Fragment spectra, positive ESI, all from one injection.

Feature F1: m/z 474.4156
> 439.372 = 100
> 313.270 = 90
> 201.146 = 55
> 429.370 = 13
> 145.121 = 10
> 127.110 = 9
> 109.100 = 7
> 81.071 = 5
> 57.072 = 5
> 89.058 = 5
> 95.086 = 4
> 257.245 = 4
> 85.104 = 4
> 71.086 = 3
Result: Best ion formula, uncertain: C27H56NO5+. A better scan would help confirm this. Much of the strong signal is not assigned to this ion. RT = 609 s

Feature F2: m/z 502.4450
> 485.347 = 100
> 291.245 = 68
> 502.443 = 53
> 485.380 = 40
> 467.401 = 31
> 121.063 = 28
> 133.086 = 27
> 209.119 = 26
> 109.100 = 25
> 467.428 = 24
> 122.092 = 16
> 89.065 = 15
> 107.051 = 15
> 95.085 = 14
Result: Best ion formula, uncertain: C29H60NO5+. Much of the strong signal is not assigned to this ion. RT = 609 s

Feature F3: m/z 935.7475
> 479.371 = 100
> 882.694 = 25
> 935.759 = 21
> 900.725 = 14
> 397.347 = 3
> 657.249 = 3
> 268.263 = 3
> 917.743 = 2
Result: Best ion formula, uncertain: C54H104NaO10+. RT = 610 s

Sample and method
Source given for the study: unidentified soil organisms
MS platform: TripleTOF 5600
Material: soil
Method: positive mode, TripleTOF 5600
Title: Nitrogen deposition soil samples
